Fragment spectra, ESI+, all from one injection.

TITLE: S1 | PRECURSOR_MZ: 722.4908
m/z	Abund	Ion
663.451	100	C42H64O4P+ (loss of C2H5NO)
495.267	47	C30H40O4P+
664.457	45
439.202	38	C26H32O4P+
551.325	25	C34H48O4P+ (loss of C10H21NO)
607.391	25	C38H56O4P+ (loss of C6H13NO)
383.136	22
496.268	21
552.330	18
608.394	14
END
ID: Ion formula probably C44H69NO5P+. tR 550 s.

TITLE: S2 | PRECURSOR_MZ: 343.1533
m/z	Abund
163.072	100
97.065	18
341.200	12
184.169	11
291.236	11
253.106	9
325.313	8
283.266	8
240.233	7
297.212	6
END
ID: Ion formula probably C20H23O5+. Much of the strong signal is not assigned to this ion. tR 550 s.

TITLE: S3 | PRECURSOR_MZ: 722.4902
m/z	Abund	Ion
663.452	100	C42H64O4P+ (loss of C2H5NO)
495.263	55	C30H40O4P+
607.384	33
439.205	33	C26H32O4P+
664.456	30
551.328	28	C34H48O4P+ (loss of C10H21NO)
383.141	20
608.387	18	C37H55NO4P+ (loss of C7H14O)
496.272	17
552.334	15
END
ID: Ion formula probably C44H69NO5P+. tR 551 s.

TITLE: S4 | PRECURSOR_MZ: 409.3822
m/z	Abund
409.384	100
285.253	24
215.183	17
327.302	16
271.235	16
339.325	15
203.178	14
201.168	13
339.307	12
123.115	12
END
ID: Ion formula probably C30H49+. This scan alone may not settle the call. tR 551 s.

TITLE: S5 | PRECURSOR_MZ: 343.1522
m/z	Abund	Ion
163.074	100	C10H11O2+ (loss of C10H12O3)
161.103	20
99.042	15
141.127	15	C9H17O+
290.218	14
241.212	13
341.192	13
341.220	11
267.151	11
341.363	10
END
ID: Tentatively Di(propylene glycol) dibenzoate, CC(COCC(C)OC(=O)c1ccccc1)OC(=O)c1ccccc1 (C20H22O5, [M+H]+). Likely class: Benzene and substituted derivatives. This scan alone may not settle the call. tR 551 s.
Ranked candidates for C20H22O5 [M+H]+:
- Di(propylene glycol) dibenzoate, CC(COCC(C)OC(=O)c1ccccc1)OC(=O)c1ccccc1 (0.57)
- 2-(2-benzoyloxypropoxy)propyl benzoate, CC(COC(=O)c1ccccc1)OCC(C)OC(=O)c1ccccc1 (0.10)
- 3-(3-benzoyloxypropoxy)propyl benzoate, O=C(OCCCOCCCOC(=O)c1ccccc1)c1ccccc1 (0.09)
- 2-(1-benzoyloxypropan-2-yloxy)propyl benzoate, CC(COC(=O)c1ccccc1)OC(C)COC(=O)c1ccccc1 (0.08)
- other (0.16)

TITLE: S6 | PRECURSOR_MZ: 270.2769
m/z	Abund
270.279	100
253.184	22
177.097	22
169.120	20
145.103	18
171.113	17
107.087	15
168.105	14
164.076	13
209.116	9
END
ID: Ion formula probably C17H36NO+. This scan alone may not settle the call. tR 556 s.

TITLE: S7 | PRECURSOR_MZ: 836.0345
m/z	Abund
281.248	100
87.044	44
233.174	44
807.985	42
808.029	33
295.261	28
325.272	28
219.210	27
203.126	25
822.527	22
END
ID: Fragments with one fitting formula: 87.044 C4H7O2+. Formula: undetermined. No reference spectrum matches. tR 559 s.

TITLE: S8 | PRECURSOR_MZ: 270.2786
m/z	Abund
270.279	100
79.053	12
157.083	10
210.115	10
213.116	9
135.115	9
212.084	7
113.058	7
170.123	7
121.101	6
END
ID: Ion formula probably C17H36NO+. This scan alone may not settle the call. tR 561 s.

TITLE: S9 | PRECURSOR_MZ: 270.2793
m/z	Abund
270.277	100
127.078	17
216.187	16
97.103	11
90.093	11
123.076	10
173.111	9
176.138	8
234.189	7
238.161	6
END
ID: Ion formula probably C17H36NO+. This scan alone may not settle the call. tR 563 s.

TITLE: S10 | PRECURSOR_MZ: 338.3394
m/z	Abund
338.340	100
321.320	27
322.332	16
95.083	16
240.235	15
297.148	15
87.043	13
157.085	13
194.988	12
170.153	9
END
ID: Ion formula C22H44NO+; adduct and structure open. This scan alone may not settle the call. tR 564 s.

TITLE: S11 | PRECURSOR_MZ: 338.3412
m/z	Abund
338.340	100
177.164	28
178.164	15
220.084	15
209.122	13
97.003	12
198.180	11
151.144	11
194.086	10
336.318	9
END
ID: Ion formula C22H44NO+; adduct and structure open. This scan alone may not settle the call. tR 566 s.

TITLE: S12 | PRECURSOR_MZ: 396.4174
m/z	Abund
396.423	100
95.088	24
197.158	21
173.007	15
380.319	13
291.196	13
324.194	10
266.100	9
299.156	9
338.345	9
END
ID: Ion formula probably C26H54NO+. This scan alone may not settle the call. tR 567 s.

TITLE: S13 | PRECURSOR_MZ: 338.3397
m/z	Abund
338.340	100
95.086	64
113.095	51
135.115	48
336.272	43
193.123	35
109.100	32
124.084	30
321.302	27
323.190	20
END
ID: Ion formula C22H44NO+; adduct and structure open. This scan alone may not settle the call. tR 570 s.

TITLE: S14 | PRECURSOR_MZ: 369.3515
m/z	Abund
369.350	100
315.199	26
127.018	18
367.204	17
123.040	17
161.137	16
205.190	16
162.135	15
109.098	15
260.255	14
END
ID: Ion formula C27H45+; adduct and structure open. This scan alone may not settle the call. Much of the strong signal is not assigned to this ion. tR 574 s.

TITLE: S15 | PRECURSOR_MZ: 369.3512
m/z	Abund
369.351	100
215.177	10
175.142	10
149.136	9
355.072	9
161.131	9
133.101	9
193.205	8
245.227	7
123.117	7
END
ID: Ion formula C27H45+; adduct and structure open. This scan alone may not settle the call. tR 575 s.

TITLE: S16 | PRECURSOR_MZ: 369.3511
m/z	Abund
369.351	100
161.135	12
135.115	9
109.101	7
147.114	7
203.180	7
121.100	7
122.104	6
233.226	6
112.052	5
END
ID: Ion formula C27H45+; adduct and structure open. tR 576 s.

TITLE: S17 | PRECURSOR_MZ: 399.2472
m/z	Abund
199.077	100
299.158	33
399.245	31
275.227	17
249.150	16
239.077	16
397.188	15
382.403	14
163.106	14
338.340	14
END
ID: Ion formula C18H40O7P+; adduct and structure open. This scan alone may not settle the call. tR 577 s.

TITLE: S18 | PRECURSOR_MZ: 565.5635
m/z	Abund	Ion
282.276	100	C18H36NO+
310.312	92	C20H40NO+
311.315	38
227.203	28
283.286	27
313.279	25
281.292	25	C18H37N2+
328.340	18
168.109	17
297.118	17
END
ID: Tentatively N-[2-(hexadecanoylamino)ethyl]octadecanamide, CCCCCCCCCCCCCCCCCC(=O)NCCNC(=O)CCCCCCCCCCCCCCC or a related isomer (C36H72N2O2, [M+H]+). This scan alone may not settle the call. tR 578 s.
Ranked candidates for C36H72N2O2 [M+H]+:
- N-[2-(hexadecanoylamino)ethyl]octadecanamide, CCCCCCCCCCCCCCCCCC(=O)NCCNC(=O)CCCCCCCCCCCCCCC (0.69)
- other (0.31)

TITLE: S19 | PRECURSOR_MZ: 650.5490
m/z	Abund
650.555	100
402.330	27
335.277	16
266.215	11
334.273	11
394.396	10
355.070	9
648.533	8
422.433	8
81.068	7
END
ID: Formula: undetermined. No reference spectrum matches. tR 581 s.

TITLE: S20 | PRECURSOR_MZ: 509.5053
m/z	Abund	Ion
254.248	100	C16H32NO+
509.504	66	C32H65N2O2+ precursor
282.281	55	C18H36NO+
281.300	21
283.288	13
253.264	10	C16H33N2+
280.258	10
243.243	9	C14H31N2O+
271.265	8	C17H35O2+
280.286	8
END
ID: Ion formula probably C32H65N2O2+. This scan alone may not settle the call. tR 584 s.
Ranked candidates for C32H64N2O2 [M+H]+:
- N-[2-(tetradecanoylamino)ethyl]hexadecanamide, CCCCCCCCCCCCCCCC(=O)NCCNC(=O)CCCCCCCCCCCCC (0.10)
- other (0.90)

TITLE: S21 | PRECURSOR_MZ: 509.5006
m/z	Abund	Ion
509.503	100	C32H65N2O2+ precursor
254.247	69	C16H32NO+
282.278	57	C18H36NO+
226.216	19	C14H28NO+
281.298	15
280.263	13	C18H34NO+
244.225	13
299.303	11	C18H39N2O+
310.308	11	C20H40NO+ (loss of C12H25NO)
253.260	10
END
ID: Ion formula probably C32H65N2O2+. This scan alone may not settle the call. tR 585 s.
Ranked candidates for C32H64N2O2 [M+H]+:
- N-[2-(tetradecanoylamino)ethyl]hexadecanamide, CCCCCCCCCCCCCCCC(=O)NCCNC(=O)CCCCCCCCCCCCC (0.10)
- other (0.90)

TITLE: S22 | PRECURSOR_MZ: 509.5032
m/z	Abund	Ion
282.278	100	C18H36NO+
509.500	94	C32H65N2O2+ precursor
254.249	79	C16H32NO+
253.266	49
281.296	39	C18H37N2+
226.212	37
227.225	19
271.271	17
299.299	17
283.275	15	C17H35N2O+
END
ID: Ion formula probably C32H65N2O2+. This scan alone may not settle the call. tR 587 s.
Ranked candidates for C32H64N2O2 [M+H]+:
- N-[2-(tetradecanoylamino)ethyl]hexadecanamide, CCCCCCCCCCCCCCCC(=O)NCCNC(=O)CCCCCCCCCCCCC (0.10)
- other (0.90)

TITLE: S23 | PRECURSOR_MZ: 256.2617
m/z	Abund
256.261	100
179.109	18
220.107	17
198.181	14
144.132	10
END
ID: Ion formula probably C16H34NO+. tR 591 s.

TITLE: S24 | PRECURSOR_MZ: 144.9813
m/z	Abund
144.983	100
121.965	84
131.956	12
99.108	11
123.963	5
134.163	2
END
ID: Ion formula probably C2H7ClO3P+. Much of the strong signal is not assigned to this ion. tR 593 s.

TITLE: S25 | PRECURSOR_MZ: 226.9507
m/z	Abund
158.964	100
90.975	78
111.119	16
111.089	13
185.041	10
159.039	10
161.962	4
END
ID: Reads as salt cluster ion (C3HO4F3Na3+). tR 596 s.

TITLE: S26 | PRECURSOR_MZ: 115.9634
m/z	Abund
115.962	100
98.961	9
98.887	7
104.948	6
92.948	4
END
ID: Likely inorganic or metal-containing ion. This scan alone may not settle the call. tR 597 s.

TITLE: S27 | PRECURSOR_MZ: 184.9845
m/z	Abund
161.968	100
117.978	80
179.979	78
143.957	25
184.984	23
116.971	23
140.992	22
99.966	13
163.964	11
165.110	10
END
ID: Likely inorganic or metal-containing ion. tR 597 s.

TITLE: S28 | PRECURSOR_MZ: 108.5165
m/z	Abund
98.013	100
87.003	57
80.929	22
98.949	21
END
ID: Likely inorganic or metal-containing ion. This scan alone may not settle the call. tR 598 s.

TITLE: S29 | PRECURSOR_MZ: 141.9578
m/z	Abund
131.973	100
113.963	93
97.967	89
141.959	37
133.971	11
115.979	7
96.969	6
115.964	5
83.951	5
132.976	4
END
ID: Likely inorganic or metal-containing ion. tR 599 s.

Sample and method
Species: Homo sapiens
Acquired on: maXis
Preparation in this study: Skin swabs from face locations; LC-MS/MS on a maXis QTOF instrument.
Time: day 1, 4 hours after first use
Material: facial skin swab
Treatment: Colgate facial cleanser
Data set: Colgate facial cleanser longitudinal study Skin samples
Keywords: Facial cleanser, skin, temporal
